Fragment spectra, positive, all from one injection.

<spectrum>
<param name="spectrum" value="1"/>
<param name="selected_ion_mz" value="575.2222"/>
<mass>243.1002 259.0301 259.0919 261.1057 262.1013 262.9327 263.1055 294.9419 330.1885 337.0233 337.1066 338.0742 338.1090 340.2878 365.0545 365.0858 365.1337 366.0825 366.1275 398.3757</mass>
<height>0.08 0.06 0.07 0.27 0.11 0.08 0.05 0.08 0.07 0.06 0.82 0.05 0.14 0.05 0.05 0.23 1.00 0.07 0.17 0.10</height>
<label>"" "" "C13H16NaO4+" "" "" "" "" "" "" "" "" "" "" "" "" "" "C20H22NaO5+" "" "" ""</label>
</spectrum>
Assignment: Likely formula C31H36O9 ([M+Na]+, ion C31H36NaO9+). Eluted at 7.8 min.

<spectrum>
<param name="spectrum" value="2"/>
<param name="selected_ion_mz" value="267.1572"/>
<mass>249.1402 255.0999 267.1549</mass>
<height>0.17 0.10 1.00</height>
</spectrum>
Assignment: Composition C13H24NaO4+; not identified further. This scan alone may not settle the call. Eluted at 7.9 min.

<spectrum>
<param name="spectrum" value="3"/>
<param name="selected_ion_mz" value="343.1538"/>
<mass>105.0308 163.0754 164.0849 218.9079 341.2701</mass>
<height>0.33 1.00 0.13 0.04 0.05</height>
<label>"" "C10H11O2+ (piece *CC(C)OC(=O)c1ccccc1)" "" "" ""</label>
</spectrum>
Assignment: [M+H]+ of C20H22O5, probably Di(propylene glycol) dibenzoate, CC(COCC(C)OC(=O)c1ccccc1)OC(=O)c1ccccc1. This scan alone may not settle the call. Eluted at 8.1 min.
Candidates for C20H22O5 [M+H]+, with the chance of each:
Di(propylene glycol) dibenzoate, CC(COCC(C)OC(=O)c1ccccc1)OC(=O)c1ccccc1, p=0.76
2-(2-benzoyloxypropoxy)propyl benzoate, CC(COC(=O)c1ccccc1)OCC(C)OC(=O)c1ccccc1, p=0.03
not listed, p=0.21

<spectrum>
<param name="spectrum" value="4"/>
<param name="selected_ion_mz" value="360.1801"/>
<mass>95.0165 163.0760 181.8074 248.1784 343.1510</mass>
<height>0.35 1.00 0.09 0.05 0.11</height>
<label>"" "C10H11O2+" "" "" "C20H23O5+"</label>
</spectrum>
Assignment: Tentative composition C20H26NO5+. Eluted at 8.2 min.

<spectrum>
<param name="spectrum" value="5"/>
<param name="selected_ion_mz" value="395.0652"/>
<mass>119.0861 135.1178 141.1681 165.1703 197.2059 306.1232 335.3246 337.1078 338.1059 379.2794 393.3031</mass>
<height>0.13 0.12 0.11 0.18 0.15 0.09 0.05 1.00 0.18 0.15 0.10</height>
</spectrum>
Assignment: Low-mass fragments fit 135.1178 C10H15+, 119.0861 C9H11+. Eluted at 8.3 min.

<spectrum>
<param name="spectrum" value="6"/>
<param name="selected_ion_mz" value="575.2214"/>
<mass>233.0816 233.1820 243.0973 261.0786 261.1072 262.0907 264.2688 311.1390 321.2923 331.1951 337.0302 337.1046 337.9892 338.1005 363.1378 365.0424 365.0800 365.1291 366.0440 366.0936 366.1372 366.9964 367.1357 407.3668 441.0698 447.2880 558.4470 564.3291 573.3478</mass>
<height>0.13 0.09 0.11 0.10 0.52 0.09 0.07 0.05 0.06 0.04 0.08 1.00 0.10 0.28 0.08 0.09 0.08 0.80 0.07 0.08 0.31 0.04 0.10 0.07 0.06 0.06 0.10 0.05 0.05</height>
<label>"C13H13O4+" "" "C13H16NaO3+" "C14H13O5+" "C13H18NaO4+" "" "" "C21H20NaO+" "" "" "C16H10NaO7+" "" "" "" "" "" "" "" "" "" "" "" "" "" "" "" "" "" ""</label>
</spectrum>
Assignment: Likely formula C31H36O9 ([M+Na]+, ion C31H36NaO9+). Eluted at 8.4 min.

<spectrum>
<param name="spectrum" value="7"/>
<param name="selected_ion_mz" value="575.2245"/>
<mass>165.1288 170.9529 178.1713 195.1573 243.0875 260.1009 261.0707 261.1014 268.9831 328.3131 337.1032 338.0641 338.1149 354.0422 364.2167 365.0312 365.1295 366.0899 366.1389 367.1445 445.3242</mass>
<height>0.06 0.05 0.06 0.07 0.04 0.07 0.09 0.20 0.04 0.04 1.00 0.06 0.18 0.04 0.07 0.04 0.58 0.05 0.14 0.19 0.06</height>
<label>"C11H17O+" "C3NaO7+" "" "" "C11H15O6+" "" "" "" "" "" "C18H18NaO5+" "" "" "" "" "" "" "" "" "" ""</label>
</spectrum>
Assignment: Likely formula C31H36O9 ([M+Na]+, ion C31H36NaO9+). This scan alone may not settle the call. Eluted at 8.4 min.

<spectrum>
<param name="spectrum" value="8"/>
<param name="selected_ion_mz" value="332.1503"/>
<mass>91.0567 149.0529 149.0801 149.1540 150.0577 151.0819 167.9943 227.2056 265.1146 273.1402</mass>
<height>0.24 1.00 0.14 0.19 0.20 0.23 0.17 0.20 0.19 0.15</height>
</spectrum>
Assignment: Tentative composition C18H22NO5+. This scan alone may not settle the call. Much of the strong signal is not assigned to this ion. Eluted at 8.5 min.

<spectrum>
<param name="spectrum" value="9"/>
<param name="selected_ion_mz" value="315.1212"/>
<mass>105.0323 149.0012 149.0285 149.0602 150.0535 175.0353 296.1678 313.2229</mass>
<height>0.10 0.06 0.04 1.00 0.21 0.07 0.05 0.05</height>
<label>"C7H5O+" "" "" "C9H9O2+" "" "" "" ""</label>
</spectrum>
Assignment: Tentatively Diethylene glycol dibenzoate, O=C(OCCOCCOC(=O)c1ccccc1)c1ccccc1 (C18H18O5, [M+H]+). Eluted at 8.6 min.
Candidates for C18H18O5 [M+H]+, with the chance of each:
Diethylene glycol dibenzoate, O=C(OCCOCCOC(=O)c1ccccc1)c1ccccc1, p=0.52
not listed, p=0.48

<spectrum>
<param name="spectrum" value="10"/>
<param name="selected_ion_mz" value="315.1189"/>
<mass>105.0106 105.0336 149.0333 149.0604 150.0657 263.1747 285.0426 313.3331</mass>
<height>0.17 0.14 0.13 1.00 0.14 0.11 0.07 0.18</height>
<label>"" "C7H5O+ benzoyl" "" "C9H9O2+ (piece *CCOC(=O)c1ccccc1)" "" "" "" ""</label>
</spectrum>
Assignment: [M+H]+ of C18H18O5, probably Diethylene glycol dibenzoate, O=C(OCCOCCOC(=O)c1ccccc1)c1ccccc1. This scan alone may not settle the call. Eluted at 8.6 min.
Candidates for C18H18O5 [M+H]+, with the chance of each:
Diethylene glycol dibenzoate, O=C(OCCOCCOC(=O)c1ccccc1)c1ccccc1, p=0.87
not listed, p=0.13

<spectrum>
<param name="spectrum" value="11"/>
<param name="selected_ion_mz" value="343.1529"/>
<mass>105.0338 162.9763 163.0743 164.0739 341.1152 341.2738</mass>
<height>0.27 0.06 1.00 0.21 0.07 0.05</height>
<label>"C7H5O+" "" "C10H11O2+" "" "" ""</label>
</spectrum>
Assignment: Tentatively Di(propylene glycol) dibenzoate, CC(COCC(C)OC(=O)c1ccccc1)OC(=O)c1ccccc1 (C20H22O5, [M+H]+). Class: Benzene and substituted derivatives. Eluted at 8.7 min.
Candidates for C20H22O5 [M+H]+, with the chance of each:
Di(propylene glycol) dibenzoate, CC(COCC(C)OC(=O)c1ccccc1)OC(=O)c1ccccc1, p=0.61
2-(2-benzoyloxypropoxy)propyl benzoate, CC(COC(=O)c1ccccc1)OCC(C)OC(=O)c1ccccc1, p=0.11
3-(3-benzoyloxypropoxy)propyl benzoate, O=C(OCCCOCCCOC(=O)c1ccccc1)c1ccccc1, p=0.10
2-(1-benzoyloxypropan-2-yloxy)propyl benzoate, CC(COC(=O)c1ccccc1)OC(C)COC(=O)c1ccccc1, p=0.09
not listed, p=0.09

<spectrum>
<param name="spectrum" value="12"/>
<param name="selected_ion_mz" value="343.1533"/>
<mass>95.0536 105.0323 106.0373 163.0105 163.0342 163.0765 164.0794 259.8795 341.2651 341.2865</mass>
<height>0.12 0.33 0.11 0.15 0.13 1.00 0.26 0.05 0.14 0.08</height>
<label>"" "C7H5O+ benzoyl" "" "" "" "C10H11O2+ (piece *CC(C)OC(=O)c1ccccc1)" "" "" "" ""</label>
</spectrum>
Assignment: [M+H]+ of C20H22O5, probably Di(propylene glycol) dibenzoate, CC(COCC(C)OC(=O)c1ccccc1)OC(=O)c1ccccc1. This scan alone may not settle the call. Eluted at 8.7 min.
Candidates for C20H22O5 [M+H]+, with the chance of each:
Di(propylene glycol) dibenzoate, CC(COCC(C)OC(=O)c1ccccc1)OC(=O)c1ccccc1, p=0.76
3-(3-benzoyloxypropoxy)propyl benzoate, O=C(OCCCOCCCOC(=O)c1ccccc1)c1ccccc1, p=0.07
2-(2-benzoyloxypropoxy)propyl benzoate, CC(COC(=O)c1ccccc1)OCC(C)OC(=O)c1ccccc1, p=0.06
not listed, p=0.11

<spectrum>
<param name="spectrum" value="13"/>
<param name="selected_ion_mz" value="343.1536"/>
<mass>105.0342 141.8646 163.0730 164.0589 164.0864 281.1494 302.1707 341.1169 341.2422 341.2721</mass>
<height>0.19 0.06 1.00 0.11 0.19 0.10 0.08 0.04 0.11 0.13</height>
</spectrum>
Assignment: [M+H]+ of C20H22O5, probably Di(propylene glycol) dibenzoate, CC(COCC(C)OC(=O)c1ccccc1)OC(=O)c1ccccc1. Much of the strong signal is not assigned to this ion. Eluted at 8.7 min.

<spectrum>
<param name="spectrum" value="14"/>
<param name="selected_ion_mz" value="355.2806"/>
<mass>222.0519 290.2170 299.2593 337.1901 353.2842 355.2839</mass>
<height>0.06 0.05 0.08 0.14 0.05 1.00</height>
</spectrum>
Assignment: Tentative composition C21H39O4+. This scan alone may not settle the call. Eluted at 8.9 min.

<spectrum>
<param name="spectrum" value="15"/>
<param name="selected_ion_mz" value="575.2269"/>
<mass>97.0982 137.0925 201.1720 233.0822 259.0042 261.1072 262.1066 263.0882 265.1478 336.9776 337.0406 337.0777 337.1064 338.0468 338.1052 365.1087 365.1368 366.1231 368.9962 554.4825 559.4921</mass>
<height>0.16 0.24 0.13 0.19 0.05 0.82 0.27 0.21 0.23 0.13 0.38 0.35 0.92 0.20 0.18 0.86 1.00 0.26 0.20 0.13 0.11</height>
<label>"" "C7H14NaO+" "" "C13H13O4+" "" "C13H18NaO4+" "" "" "" "" "" "" "" "" "" "" "" "" "" "" ""</label>
</spectrum>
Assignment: Likely formula C31H36O9 ([M+Na]+, ion C31H36NaO9+). This scan alone may not settle the call. Eluted at 8.9 min.

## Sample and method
Mass spectrometer: maXis
Run type: blank
Method: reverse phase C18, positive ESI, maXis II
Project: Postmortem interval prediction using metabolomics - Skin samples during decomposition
